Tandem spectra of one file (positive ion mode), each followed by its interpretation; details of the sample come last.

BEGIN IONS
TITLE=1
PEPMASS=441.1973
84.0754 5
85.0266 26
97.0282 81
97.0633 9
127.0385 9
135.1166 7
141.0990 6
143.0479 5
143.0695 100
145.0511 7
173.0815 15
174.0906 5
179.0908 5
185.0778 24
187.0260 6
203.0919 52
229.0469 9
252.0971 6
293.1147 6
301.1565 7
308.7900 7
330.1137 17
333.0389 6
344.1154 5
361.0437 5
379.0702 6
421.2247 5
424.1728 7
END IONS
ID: Tentative composition C18H33O12+. Elutes at 1.1 min.
Peaks: 97.0282 C5H5O2+; 127.0385 C6H7O3+; 135.1166 C10H15+; 143.0479 C10H7O+; 143.0695 C7H11O3+; 179.0908 C7H15O5+

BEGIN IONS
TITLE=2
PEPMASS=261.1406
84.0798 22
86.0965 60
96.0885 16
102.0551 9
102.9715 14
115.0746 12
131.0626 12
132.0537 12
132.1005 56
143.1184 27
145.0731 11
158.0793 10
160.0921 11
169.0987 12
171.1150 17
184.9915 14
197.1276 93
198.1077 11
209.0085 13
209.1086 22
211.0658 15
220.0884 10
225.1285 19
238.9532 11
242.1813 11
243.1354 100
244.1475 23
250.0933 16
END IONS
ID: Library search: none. No formula scored well. Low-mass fragments fit 86.0965 C5H12N+. Commonly read as 86.0965 (leucine or isoleucine immonium), though other structures fit. Elutes at 1.1 min.

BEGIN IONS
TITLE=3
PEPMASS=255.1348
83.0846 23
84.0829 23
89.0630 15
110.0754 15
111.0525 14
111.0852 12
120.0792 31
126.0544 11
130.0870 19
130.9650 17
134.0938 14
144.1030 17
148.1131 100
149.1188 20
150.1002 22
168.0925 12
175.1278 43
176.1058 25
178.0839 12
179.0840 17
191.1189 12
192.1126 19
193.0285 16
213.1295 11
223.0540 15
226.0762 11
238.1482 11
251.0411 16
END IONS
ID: Ion formula C12H19N2O4+; adduct and structure open. A better scan would help confirm this. Elutes at 1.1 min.

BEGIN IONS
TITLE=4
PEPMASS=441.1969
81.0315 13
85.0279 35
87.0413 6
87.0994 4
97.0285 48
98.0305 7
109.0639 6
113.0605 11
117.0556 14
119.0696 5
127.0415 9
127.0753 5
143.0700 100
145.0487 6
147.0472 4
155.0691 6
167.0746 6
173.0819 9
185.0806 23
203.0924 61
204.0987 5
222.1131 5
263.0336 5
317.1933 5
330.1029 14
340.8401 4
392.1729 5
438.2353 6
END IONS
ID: Tentative composition C18H33O12+. A better scan would help confirm this. Elutes at 1.1 min.
Peaks: 85.0279 C4H5O2+; 97.0285 C5H5O2+; 109.0639 C7H9O+; 119.0696 C5H11O3+; 127.0753 C7H11O2+; 143.0700 C7H11O3+; 145.0487 C6H9O4+; 155.0691 C8H11O3+; 185.0806 C9H13O4+

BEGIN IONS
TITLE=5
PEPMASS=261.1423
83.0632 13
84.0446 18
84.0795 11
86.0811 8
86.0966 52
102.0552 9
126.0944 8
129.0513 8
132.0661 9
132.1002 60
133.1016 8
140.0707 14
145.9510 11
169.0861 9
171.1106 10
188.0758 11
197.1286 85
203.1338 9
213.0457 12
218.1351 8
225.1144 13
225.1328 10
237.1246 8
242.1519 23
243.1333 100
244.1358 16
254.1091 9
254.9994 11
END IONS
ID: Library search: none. No formula scored well. Neutral losses: C5H7NO3 to 132.1002. Low-mass fragments fit 86.0966 C5H12N+. Commonly read as 86.0966 (leucine or isoleucine immonium), though other structures fit. Elutes at 1.1 min.

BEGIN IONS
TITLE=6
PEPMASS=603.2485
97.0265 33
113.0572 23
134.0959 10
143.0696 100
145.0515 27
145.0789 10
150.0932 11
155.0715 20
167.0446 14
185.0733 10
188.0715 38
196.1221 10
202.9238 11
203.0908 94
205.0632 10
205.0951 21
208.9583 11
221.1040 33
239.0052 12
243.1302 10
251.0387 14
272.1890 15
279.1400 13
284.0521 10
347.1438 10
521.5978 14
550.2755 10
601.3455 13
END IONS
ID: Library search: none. No formula scored well. Low-mass fragments fit 143.0696 C7H11O3+, 134.0959 C9H12N+. Elutes at 1.1 min.

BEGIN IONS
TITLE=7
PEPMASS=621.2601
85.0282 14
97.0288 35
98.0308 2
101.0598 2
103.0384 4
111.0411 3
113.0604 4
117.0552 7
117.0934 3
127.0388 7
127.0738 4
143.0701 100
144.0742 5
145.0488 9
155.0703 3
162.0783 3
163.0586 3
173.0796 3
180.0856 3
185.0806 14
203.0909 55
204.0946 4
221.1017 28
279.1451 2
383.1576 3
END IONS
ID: Tentative composition C24H45O18+. A better scan would help confirm this. Elutes at 1.1 min.
Peaks: 85.0282 C4H5O2+; 97.0288 C5H5O2+; 113.0604 C6H9O2+; 117.0552 C5H9O3+; 127.0388 C6H7O3+; 143.0701 C7H11O3+; 145.0488 C6H9O4+; 185.0806 C9H13O4+; 203.0909 C9H15O5+; 221.1017 C9H17O6+

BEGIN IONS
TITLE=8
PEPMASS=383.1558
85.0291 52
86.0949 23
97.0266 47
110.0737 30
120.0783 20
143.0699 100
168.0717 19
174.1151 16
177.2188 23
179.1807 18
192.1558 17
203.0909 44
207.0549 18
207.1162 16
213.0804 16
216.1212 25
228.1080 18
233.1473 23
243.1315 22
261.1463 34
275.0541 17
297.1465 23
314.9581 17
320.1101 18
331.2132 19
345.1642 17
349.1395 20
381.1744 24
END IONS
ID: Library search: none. No formula scored well. Neutral losses: C6H12O6 to 203.0909. Low-mass fragments fit 143.0699 C7H11O3+. Elutes at 1.1 min.

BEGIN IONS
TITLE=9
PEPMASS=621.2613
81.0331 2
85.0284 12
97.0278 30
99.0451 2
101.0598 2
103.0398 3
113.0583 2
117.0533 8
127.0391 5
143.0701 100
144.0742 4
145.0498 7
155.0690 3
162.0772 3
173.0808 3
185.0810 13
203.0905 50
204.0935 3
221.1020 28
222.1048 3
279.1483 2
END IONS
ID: Tentative composition C24H45O18+. Class: Organooxygen compounds. Elutes at 1.1 min.
Peaks: 85.0284 C4H5O2+; 97.0278 C5H5O2+; 127.0391 C6H7O3+; 143.0701 C7H11O3+; 145.0498 C6H9O4+; 185.0810 C9H13O4+; 203.0905 C9H15O5+; 221.1020 C9H17O6+

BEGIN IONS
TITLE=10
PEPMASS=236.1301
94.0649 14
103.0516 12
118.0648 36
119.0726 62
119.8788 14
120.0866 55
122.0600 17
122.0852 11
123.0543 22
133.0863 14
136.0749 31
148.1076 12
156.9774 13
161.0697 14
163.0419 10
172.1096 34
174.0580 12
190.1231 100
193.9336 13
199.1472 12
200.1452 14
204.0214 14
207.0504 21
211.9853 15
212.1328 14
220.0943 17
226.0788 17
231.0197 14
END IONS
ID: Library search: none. No formula scored well. Neutral losses: CH2O2 to 190.1231. Low-mass fragments fit 122.0600 C7H8NO+. Elutes at 1.1 min.

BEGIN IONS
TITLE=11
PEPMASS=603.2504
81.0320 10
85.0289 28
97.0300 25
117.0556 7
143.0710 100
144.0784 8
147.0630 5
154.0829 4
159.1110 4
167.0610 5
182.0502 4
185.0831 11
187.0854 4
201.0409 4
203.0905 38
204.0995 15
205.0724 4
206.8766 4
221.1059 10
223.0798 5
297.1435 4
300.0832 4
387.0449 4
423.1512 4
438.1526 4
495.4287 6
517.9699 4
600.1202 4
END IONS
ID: Tentative composition C24H43O17+. Another ion of the same compound would help confirm this. Elutes at 1.1 min.

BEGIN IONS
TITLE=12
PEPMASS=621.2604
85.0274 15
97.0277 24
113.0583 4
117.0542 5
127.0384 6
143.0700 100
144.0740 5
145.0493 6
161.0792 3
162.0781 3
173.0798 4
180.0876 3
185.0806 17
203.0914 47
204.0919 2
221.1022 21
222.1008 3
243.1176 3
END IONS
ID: Tentative composition C24H45O18+. A better scan would help confirm this. Elutes at 1.2 min.
Peaks: 85.0274 C4H5O2+; 97.0277 C5H5O2+; 117.0542 C5H9O3+; 127.0384 C6H7O3+; 143.0700 C7H11O3+; 145.0493 C6H9O4+; 185.0806 C9H13O4+; 203.0914 C9H15O5+; 221.1022 C9H17O6+

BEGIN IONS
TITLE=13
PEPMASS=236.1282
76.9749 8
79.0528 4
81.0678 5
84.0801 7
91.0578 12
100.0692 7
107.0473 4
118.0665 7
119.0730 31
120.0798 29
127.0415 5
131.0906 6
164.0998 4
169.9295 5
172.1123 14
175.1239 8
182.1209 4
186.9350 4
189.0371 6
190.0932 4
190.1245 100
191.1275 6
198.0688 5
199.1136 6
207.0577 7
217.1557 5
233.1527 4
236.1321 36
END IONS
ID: Ion C13H18NO3+, likely [M+H]+ of C13H17NO3; structure open. Elutes at 1.2 min.

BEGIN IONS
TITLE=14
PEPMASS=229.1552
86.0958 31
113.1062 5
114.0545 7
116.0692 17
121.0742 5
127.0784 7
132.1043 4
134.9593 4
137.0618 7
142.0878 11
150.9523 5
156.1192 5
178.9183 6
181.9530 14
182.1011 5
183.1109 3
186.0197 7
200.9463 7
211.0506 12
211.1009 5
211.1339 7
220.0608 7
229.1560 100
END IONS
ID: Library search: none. No formula scored well. Low-mass fragments fit 114.0545 C5H8NO2+, 86.0958 C5H12N+. Commonly read as 86.0958 (leucine or isoleucine immonium), though other structures fit. Elutes at 1.2 min.

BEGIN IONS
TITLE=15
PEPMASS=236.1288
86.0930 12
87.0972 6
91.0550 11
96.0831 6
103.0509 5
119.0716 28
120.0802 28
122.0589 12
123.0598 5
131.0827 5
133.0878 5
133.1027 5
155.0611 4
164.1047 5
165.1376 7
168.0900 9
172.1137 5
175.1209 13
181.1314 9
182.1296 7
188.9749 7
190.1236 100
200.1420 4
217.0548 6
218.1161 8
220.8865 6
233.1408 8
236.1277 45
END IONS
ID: Tentative composition C13H18NO3+. A better scan would help confirm this. Elutes at 1.2 min.

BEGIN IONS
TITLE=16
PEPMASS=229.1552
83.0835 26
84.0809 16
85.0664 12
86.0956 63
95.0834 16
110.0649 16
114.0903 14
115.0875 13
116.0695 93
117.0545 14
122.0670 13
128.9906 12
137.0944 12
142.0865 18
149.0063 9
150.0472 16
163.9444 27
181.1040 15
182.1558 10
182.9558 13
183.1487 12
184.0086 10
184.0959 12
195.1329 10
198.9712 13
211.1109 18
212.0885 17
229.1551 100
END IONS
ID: Tentative composition C11H21N2O3+. A better scan would help confirm this. Elutes at 1.2 min.

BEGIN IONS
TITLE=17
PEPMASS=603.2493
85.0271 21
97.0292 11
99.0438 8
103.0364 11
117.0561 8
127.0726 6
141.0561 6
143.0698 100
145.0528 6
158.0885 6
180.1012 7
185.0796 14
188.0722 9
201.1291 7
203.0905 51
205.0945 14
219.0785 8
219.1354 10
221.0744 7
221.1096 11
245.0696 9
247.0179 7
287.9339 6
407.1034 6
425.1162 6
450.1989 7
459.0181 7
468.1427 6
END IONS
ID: Tentative composition C24H43O17+. Another ion of the same compound would help confirm this. Elutes at 1.2 min.
Peaks: 97.0292 C5H5O2+; 99.0438 C5H7O2+; 143.0698 C7H11O3+; 185.0796 C9H13O4+; 203.0905 C9H15O5+; 407.1034 C12H23O15+

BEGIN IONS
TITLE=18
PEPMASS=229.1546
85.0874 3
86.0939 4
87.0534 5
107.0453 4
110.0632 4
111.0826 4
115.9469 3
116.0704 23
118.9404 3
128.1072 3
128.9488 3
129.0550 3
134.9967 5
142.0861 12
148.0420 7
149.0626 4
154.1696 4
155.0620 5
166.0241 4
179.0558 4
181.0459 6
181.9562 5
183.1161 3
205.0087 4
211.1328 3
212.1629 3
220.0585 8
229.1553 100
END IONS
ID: Tentative composition C11H21N2O3+. A better scan would help confirm this. Elutes at 1.2 min.

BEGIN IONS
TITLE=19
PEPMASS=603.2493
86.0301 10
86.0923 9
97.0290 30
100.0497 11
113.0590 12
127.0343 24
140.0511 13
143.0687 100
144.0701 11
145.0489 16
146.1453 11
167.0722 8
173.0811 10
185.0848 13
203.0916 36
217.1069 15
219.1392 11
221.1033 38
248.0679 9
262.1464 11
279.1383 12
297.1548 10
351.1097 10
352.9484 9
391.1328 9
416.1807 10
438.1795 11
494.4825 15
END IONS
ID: Tentative composition C24H43O17+. Another ion of the same compound would help confirm this. Some main peaks are unassigned, so the spectrum may be mixed. Elutes at 1.2 min.

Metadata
Organism: Homo sapiens
MS platform: maXis
Preparation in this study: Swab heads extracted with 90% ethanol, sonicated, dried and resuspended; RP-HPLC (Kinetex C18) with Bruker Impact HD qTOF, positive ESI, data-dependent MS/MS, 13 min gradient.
Material: feces (swab extract)
Method: RP C18 LC-MS/MS positive, maXis qTOF
Extract: 90% ethanol
Title: AMG 500 antibiotics 09222016
MassIVE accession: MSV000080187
